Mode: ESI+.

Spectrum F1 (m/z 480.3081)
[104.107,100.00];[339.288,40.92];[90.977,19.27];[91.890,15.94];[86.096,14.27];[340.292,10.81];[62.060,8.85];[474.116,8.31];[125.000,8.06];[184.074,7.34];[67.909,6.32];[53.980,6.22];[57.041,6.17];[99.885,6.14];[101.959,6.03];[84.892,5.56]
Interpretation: Composition C23H47NO7P+; not identified further. A better scan would help confirm this. tR 5.4 min.
Annotated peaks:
339.288: C21H39O3+
184.074: C5H15NO4P+
125.000: C2H6O4P+
104.107: C5H14NO+
86.096: C5H12N+
62.060: C2H8NO+

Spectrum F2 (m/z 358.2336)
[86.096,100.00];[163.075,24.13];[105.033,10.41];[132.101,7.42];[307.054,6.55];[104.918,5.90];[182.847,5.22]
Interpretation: Tentative composition C17H32N3O5+. tR 3.2 min.
Annotated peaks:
163.075: C10H11O2+
132.101: C6H14NO2+
105.033: C7H5O+
86.096: C5H12N+

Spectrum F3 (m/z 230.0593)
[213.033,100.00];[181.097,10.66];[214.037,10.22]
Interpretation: Tentative composition C8H12N3O3S+. tR 2.2 min.
Annotated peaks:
213.033: C8H9N2O3S+ loss of NH3

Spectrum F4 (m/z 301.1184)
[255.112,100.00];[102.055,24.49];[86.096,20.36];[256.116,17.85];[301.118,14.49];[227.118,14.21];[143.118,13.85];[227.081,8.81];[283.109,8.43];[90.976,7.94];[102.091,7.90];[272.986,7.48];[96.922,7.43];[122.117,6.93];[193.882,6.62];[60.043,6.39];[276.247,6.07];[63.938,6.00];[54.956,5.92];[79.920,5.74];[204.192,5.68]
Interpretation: Ion C16H17N2O4+, likely [M+H]+ of C16H16N2O4; structure open. tR 2.6 min.
Annotated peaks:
301.118: C16H17N2O4+ precursor
283.109: C16H15N2O3+ loss of H2O
255.112: C15H15N2O2+ loss of CH2O2
227.118: C14H15N2O+ loss of C2H2O3
227.081: C13H11N2O2+ loss of C3H6O2
102.055: C4H8NO2+

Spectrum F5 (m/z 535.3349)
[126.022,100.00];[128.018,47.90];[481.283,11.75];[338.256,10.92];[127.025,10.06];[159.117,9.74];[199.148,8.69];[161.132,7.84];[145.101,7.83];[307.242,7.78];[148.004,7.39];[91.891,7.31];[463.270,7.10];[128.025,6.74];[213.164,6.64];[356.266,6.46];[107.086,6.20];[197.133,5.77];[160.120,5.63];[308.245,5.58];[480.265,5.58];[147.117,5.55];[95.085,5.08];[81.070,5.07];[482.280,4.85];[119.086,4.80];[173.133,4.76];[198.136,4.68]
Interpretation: Fragments with one fitting formula: 161.132 C12H17+, 159.117 C12H15+, 147.117 C11H15+, 145.101 C11H13+, 107.086 C8H11+, 95.085 C7H11+, 81.070 C6H9+. tR 3.4 min.

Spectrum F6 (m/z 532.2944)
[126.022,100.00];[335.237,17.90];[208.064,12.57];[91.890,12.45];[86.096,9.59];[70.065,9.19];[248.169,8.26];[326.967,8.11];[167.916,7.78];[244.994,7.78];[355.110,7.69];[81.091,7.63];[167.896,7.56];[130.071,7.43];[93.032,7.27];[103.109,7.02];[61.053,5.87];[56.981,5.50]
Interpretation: Tentative composition C26H46NO8S+. tR 2.9 min.
Candidates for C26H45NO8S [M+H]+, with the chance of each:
12% CC(CCC(=O)NCCS(=O)(=O)O)C1CCC2(O)C3C(O)CC4CC(O)CC(O)C4(C)C3CCC12C
5% CC(CCC(=O)NCCS(=O)(=O)O)C1CCC2C3C(O)CC4C(O)C(O)CCC4(C)C3CC(O)C12C
4% CCC12CCC(O)CC1C(O)C(O)C1C3CCC(C(C)CCC(=O)NCCS(=O)(=O)O)C3C(O)CC12
3% CC(CCC(=O)NCCS(=O)(=O)O)C1CCC2C3C(O)C(O)C4CC(O)CCC4(C)C3CC(O)C12C (in silico)
76% other
Annotated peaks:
335.237: C24H31O+
248.169: C12H26NO2S+
208.064: C7H14NO4S+
126.022: C2H8NO3S+
86.096: C5H12N+
70.065: C4H8N+

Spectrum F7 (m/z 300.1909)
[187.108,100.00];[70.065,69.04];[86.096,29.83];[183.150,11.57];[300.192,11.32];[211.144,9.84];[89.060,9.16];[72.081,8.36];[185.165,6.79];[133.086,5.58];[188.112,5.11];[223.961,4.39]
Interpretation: Ion C14H26N3O4+, likely [M+H]+ of C14H25N3O4; structure open. tR 0.7 min.
Candidates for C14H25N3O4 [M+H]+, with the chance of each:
16% Ile-Pro-Ala, CCC(C)C(N)C(=O)N1CCCC1C(=O)NC(C)C(=O)O
11% Leu-Pro-Ala, CC(C)CC(N)C(=O)N1CCCC1C(=O)NC(C)C(=O)O
73% other
Annotated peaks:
300.192: C14H26N3O4+ precursor
211.144: C11H19N2O2+ loss of C3H7NO2
187.108: C8H15N2O3+
185.165: C10H21N2O+
183.150: C10H19N2O+
86.096: C5H12N+
72.081: C4H10N+
70.065: C4H8N+

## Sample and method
Source: Mus sp.
MS platform: Q Exactive
Material: small intestine lumen contents
Title: Mice GI lumen contents
Accession: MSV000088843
